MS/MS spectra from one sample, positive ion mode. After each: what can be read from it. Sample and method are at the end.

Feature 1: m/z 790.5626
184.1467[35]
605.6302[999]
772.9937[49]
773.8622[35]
The ion is C42H81NO10P+. A better scan would help confirm this. Much of the strong signal is not assigned to this ion. Elutes at 84.9 min.

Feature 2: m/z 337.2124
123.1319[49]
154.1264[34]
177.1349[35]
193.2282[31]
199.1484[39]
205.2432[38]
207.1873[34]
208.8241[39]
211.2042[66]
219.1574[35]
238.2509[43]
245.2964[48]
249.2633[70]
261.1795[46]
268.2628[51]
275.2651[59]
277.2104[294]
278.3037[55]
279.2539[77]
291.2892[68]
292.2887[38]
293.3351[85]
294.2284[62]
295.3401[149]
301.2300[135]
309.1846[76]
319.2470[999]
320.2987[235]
Ion formula probably C18H29N2O4+. A better scan would help confirm this. Much of the strong signal is not assigned to this ion. Elutes at 84.7 min.

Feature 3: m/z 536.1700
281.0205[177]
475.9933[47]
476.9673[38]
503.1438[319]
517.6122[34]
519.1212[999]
Likely siloxane background ion. A better scan would help confirm this. Elutes at 84.6 min.

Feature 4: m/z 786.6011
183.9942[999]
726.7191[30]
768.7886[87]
Ion formula probably C44H85NO8P+. Elutes at 84.2 min.

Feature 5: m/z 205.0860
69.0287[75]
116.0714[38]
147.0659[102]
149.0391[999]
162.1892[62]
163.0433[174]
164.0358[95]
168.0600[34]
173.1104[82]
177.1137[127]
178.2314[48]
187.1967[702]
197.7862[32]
Ion formula probably C12H13O3+. Elutes at 85.3 min.

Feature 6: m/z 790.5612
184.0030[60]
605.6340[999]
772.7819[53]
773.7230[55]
The ion is C42H81NO10P+. A better scan would help confirm this. Much of the strong signal is not assigned to this ion. Elutes at 83.8 min.

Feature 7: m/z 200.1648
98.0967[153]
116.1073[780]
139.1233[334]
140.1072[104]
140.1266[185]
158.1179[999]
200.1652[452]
Ion C11H22NO2+, likely [M+H]+ of C11H21NO2; structure open. Elutes at 84.4 min.
Peak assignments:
  m/z 98.0967 C6H12N+ (loss of C5H10O2)
  m/z 116.1073 C6H14NO+ (loss of C5H8O)
  m/z 140.1072 C8H14NO+ (loss of C3H8O)
  m/z 158.1179 C8H16NO2+ (loss of C3H6)
  m/z 200.1652 precursor

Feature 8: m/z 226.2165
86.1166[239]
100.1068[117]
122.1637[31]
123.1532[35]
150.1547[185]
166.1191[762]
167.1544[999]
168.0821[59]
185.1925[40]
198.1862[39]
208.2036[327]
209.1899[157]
Ion formula probably C14H28NO+. Much of the strong signal is not assigned to this ion. Elutes at 84.6 min.

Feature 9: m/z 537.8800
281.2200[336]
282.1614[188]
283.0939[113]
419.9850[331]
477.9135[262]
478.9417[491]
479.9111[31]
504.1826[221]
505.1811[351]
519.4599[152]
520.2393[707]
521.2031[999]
Likely inorganic or metal-containing ion. A better scan would help confirm this. Elutes at 86.0 min.

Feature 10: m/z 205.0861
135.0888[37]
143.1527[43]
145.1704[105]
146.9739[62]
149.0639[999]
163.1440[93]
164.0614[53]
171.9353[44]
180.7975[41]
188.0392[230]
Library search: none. Formula: undetermined. Elutes at 84.2 min.

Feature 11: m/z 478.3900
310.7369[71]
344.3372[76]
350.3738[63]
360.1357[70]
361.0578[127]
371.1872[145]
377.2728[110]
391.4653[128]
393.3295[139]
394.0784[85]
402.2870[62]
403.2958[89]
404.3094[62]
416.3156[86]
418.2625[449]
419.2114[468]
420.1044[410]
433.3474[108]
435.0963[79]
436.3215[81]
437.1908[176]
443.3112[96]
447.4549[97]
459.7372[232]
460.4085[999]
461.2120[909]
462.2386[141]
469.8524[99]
Ion formula probably C29H52NO4+. A better scan would help confirm this. Much of the strong signal is not assigned to this ion. Elutes at 84.3 min.

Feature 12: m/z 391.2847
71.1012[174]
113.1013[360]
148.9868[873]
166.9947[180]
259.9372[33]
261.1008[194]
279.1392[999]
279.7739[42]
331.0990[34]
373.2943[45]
Ion formula probably C24H39O4+. A better scan would help confirm this. Much of the strong signal is not assigned to this ion. Elutes at 85.8 min.

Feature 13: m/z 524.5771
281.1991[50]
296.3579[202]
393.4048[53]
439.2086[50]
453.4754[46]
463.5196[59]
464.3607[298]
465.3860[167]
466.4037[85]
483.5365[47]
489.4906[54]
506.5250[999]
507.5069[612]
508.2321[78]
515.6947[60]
Ion formula probably C35H74NO+. A better scan would help confirm this. Elutes at 84.6 min.

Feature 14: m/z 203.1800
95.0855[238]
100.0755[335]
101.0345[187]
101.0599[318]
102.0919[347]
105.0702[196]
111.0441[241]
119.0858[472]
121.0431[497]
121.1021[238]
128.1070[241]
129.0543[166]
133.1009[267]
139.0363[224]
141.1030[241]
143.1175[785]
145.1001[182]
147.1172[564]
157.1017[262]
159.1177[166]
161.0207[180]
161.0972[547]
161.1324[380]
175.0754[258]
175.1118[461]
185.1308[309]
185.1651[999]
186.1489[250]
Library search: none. Formula: undetermined. Mass differences fit C3H6 to 161.1324, C4H8 to 147.1172. By mass alone: 161.1324 C12H17+, 159.1177 C12H15+, 147.1172 C11H15+, 133.1009 C10H13+, 121.1021 C9H13+, 119.0858 C9H11+, 105.0702 C8H9+, 95.0855 C7H11+. Elutes at 84.0 min.

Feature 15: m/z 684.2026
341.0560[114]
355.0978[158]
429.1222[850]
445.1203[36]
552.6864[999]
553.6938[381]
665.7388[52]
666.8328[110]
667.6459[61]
Likely siloxane background ion. A better scan would help confirm this. Elutes at 84.2 min.

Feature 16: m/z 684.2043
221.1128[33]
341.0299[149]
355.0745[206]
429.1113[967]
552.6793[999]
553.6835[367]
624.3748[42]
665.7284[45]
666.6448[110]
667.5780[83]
Likely siloxane background ion. A better scan would help confirm this. Elutes at 85.3 min.

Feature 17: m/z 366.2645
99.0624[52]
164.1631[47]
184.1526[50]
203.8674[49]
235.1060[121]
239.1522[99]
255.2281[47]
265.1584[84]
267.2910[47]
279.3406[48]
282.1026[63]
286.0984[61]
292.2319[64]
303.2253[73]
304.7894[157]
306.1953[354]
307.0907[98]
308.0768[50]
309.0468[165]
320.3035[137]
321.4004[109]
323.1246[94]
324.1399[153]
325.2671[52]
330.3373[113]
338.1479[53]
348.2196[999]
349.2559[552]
Ion formula probably C21H36NO4+. A better scan would help confirm this. Much of the strong signal is not assigned to this ion. Elutes at 86.0 min.

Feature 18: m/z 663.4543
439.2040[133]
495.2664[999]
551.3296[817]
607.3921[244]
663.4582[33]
[M+H]+ of C42H63O4P, probably Tris(2,4-di-tert-butylphenyl)phosphate, CC(C)(C)c1ccc(OP(=O)(Oc2ccc(C(C)(C)C)cc2C(C)(C)C)Oc2ccc(C(C)(C)C)cc2C(C)(C)C)c(C(C)(C)C)c1. Class: Organic phosphoric acids and derivatives. Elutes at 84.3 min.
Possible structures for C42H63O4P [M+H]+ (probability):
  Tris(2,4-di-tert-butylphenyl)phosphate, CC(C)(C)c1ccc(OP(=O)(Oc2ccc(C(C)(C)C)cc2C(C)(C)C)Oc2ccc(C(C)(C)C)cc2C(C)(C)C)c(C(C)(C)C)c1: 80%
  tris(3,5-ditert-butylphenyl) phosphate, CC(C)(C)c1cc(OP(=O)(Oc2cc(C(C)(C)C)cc(C(C)(C)C)c2)Oc2cc(C(C)(C)C)cc(C(C)(C)C)c2)cc(C(C)(C)C)c1: 4%
  other: 16%
Peak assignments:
  m/z 439.2040 C26H32O4P+
  m/z 495.2664 C30H40O4P+ (loss of C12H24)
  m/z 551.3296 C34H48O4P+ (loss of C8H16)
  m/z 607.3921 C38H56O4P+ (loss of C4H8)
  m/z 663.4582 precursor

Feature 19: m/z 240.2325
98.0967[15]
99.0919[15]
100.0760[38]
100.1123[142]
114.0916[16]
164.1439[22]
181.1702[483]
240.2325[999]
Ion formula probably C15H30NO+. Elutes at 85.2 min.

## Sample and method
Sample origin: Homo sapiens
Mass spectrometer: LTQ Orbitrap Velos
Preparation in this study: MPLEx chloroform/methanol extraction of cells; lipid (organic) phase dried and analysed by reversed-phase LC-MS/MS on LTQ Orbitrap Velos, positive mode, HSS T3 column.
Time: 0 h
Extract: MPLEx chloroform/methanol, lipid phase
Material: primary human airway epithelial cells
Method: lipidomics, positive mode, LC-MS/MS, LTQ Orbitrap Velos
Treatment: mock infection
Title: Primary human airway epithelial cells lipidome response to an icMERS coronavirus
